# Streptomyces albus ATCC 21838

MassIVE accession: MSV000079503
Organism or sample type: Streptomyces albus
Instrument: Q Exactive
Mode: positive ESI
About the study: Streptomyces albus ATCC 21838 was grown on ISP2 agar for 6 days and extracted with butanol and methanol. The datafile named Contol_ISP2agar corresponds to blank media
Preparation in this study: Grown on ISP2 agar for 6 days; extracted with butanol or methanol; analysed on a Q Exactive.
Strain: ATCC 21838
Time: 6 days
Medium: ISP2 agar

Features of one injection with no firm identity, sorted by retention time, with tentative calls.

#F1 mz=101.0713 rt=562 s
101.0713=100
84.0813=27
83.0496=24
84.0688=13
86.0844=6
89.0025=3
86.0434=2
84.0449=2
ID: Low-mass fragments fit 84.0449 C4H6NO+.

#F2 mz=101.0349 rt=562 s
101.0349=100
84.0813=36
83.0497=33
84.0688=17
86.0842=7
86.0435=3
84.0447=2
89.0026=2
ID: Ion formula probably C3H5N2O2+. This scan alone may not settle the call.

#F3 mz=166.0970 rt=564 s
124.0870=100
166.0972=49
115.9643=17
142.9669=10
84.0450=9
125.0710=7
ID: Ion C8H12N3O+, likely [M+H]+ of C8H11N3O; structure open.
Assigned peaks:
166.0972 = C8H12N3O+ (precursor)
125.0710 = C6H9N2O+ loss of C2H3N
124.0870 = C6H10N3+ loss of C2H2O
84.0450 = C4H6NO+ loss of C4H6N2
Chance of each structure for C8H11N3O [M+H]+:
N-(2,5-dimethylpyrimidin-4-yl)acetamide, CC(=O)Nc1nc(C)ncc1C (in silico) 0.08
N-(4,6-dimethylpyrimidin-2-yl)acetamide, CC(=O)Nc1nc(C)cc(C)n1 0.04
other 0.88

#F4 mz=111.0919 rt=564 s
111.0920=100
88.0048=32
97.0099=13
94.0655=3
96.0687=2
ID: Ion formula probably C6H11N2+. This scan alone may not settle the call.

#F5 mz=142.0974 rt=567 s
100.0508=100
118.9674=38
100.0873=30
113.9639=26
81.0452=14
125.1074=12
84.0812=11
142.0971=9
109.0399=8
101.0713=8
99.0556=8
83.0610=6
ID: Ion C6H12N3O+, likely [M+H]+ of C6H11N3O; structure open.
Assigned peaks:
142.0971 = C6H12N3O+ (precursor)
101.0713 = C4H9N2O+ loss of C2H3N
100.0873 = C4H10N3+ loss of C2H2O
100.0508 = C3H6N3O+ loss of C3H6
99.0556 = C4H7N2O+ loss of C2H5N
84.0812 = C5H10N+ loss of CH2N2O
83.0610 = C4H7N2+ loss of C2H5NO
81.0452 = C4H5N2+ loss of C2H7NO

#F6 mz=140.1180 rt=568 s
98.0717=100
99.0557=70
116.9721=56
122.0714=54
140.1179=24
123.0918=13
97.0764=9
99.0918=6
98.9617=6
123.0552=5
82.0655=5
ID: Ion formula C7H14N3+; adduct and structure open.

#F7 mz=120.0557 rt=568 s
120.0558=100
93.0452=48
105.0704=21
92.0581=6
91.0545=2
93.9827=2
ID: Ion C6H6N3+, likely [M+H]+ of C6H5N3; structure open.
Assigned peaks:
120.0558 = C6H6N3+ (precursor)
93.0452 = C5H5N2+ loss of HCN
Chance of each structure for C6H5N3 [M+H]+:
1H-imidazo[4,5-b]pyridine, c1cnc2nc[nH]c2c1 0.05
7H-pyrrolo[2,3-d]pyrimidine, c1ncc2cc[nH]c2n1 0.04
Pyrazolopyrimidine, c1cnc2ccnn2c1 0.03
other 0.88

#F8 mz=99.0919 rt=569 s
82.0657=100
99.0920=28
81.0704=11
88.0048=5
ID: Ion formula probably C5H11N2+.
Assigned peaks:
99.0920 = C5H11N2+ (precursor)
82.0657 = C5H8N+ loss of NH3

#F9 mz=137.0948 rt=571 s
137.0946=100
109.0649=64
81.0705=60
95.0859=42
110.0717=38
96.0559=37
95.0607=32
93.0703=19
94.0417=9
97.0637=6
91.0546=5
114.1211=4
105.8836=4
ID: Losses from the precursor: C2H4 to 109.0649. Low-mass fragments fit 109.0649 C7H9O+, 96.0559 C4H6N3+, 95.0859 C7H11+, 95.0607 C5H7N2+, 93.0703 C7H9+, 91.0546 C7H7+, 81.0705 C6H9+.

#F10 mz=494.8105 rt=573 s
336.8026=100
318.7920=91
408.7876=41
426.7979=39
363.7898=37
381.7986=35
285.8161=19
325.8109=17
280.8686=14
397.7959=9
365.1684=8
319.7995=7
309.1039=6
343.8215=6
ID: Likely inorganic or metal-containing ion.

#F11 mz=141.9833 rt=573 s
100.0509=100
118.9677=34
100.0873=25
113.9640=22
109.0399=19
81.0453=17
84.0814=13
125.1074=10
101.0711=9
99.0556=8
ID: Unknown.

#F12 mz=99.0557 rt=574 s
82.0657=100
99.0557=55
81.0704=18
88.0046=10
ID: Ion formula C4H7N2O+; adduct and structure open. May be an in-source fragment. Much of the strong signal is not assigned to this ion.

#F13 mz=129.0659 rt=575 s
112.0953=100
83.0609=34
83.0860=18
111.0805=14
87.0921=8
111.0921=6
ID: Ion formula probably C5H9N2O2+. Much of the strong signal is not assigned to this ion.

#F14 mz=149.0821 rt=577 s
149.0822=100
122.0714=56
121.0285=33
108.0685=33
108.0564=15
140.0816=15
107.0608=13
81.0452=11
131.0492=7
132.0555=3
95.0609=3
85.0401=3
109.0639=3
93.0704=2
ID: Ion C7H9N4+, likely [M+H]+ of C7H8N4; structure open.
Assigned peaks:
149.0822 = C7H9N4+ (precursor)
122.0714 = C6H8N3+ loss of HCN
108.0685 = C6H8N2+•
108.0564 = C5H6N3+ loss of C2H3N
107.0608 = C6H7N2+ loss of CH2N2
95.0609 = C5H7N2+ loss of C2H2N2
81.0452 = C4H5N2+ loss of C3H4N2

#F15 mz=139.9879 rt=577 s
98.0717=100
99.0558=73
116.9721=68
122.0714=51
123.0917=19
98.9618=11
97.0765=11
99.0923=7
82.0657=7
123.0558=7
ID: No annotation.

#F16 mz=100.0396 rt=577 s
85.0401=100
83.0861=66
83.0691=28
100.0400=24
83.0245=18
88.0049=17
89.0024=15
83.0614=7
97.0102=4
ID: No annotation.

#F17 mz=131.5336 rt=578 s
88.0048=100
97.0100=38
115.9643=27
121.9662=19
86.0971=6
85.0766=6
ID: No confident match or formula.

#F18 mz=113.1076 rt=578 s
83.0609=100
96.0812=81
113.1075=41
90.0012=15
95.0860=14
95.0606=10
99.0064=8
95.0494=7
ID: Ion C6H13N2+, likely [M+H]+ of C6H12N2; structure open.
Assigned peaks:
113.1075 = C6H13N2+ (precursor)
96.0812 = C6H10N+ loss of NH3
83.0609 = C4H7N2+ loss of C2H6

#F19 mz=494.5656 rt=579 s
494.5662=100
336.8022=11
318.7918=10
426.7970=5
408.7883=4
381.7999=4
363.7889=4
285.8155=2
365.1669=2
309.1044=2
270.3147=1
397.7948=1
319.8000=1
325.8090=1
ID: Likely inorganic or metal-containing ion.

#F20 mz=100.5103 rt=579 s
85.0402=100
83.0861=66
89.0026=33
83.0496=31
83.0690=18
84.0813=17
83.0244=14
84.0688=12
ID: No annotation.

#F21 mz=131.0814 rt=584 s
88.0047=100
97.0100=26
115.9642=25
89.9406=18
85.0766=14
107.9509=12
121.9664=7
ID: Ion formula probably C5H11N2O2+. Much of the strong signal is not assigned to this ion.

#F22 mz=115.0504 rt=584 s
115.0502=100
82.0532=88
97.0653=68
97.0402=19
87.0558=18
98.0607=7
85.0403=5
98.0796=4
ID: Ion formula probably C4H7N2O2+.

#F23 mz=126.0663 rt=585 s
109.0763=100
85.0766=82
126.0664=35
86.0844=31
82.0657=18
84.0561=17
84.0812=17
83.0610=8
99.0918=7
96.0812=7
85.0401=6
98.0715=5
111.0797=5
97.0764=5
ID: Ion C5H8N3O+, likely [M+H]+ of C5H7N3O; structure open.

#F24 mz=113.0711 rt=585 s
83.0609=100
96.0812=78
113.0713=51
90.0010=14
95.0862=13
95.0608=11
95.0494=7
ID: Ion C5H9N2O+, likely [M+H]+ of C5H8N2O; structure open.
Assigned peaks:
113.0713 = C5H9N2O+ (precursor)
95.0608 = C5H7N2+ loss of H2O
83.0609 = C4H7N2+ loss of CH2O
Chance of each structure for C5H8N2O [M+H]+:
(1-methylpyrazol-4-yl)methanol, Cn1cc(CO)cn1 0.07
2H-pyrimidin-1-ylmethanol, OCN1C=CC=NC1 0.05
(2-methylpyrazol-3-yl)methanol, Cn1nccc1CO 0.04
(4-methylpyrazol-1-yl)methanol, Cc1cnn(CO)c1 0.04
other 0.80

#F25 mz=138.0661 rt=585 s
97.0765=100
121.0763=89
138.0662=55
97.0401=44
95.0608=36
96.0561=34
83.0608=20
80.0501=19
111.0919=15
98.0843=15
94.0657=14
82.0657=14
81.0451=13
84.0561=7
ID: Ion formula probably C6H8N3O+.

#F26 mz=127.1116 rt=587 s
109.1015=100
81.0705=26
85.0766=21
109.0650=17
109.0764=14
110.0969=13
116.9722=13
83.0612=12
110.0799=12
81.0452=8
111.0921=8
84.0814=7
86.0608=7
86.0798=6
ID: Ion formula probably C8H15O+. Another ion of the same compound would help confirm this.
Assigned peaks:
109.1015 = C8H13+ loss of H2O
81.0705 = C6H9+ loss of C2H6O

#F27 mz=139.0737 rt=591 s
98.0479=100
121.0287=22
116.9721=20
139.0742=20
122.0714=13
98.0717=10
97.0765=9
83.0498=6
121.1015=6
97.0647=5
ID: Low-mass fragments fit 122.0714 C6H8N3+, 97.0765 C5H9N2+, 83.0498 C5H7O+.

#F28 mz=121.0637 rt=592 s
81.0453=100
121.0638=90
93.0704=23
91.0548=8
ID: Low-mass fragments fit 93.0704 C7H9+, 91.0548 C7H7+, 81.0453 C4H5N2+.

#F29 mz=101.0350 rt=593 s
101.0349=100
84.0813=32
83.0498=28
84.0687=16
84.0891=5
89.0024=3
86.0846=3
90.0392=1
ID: No confident match or formula.
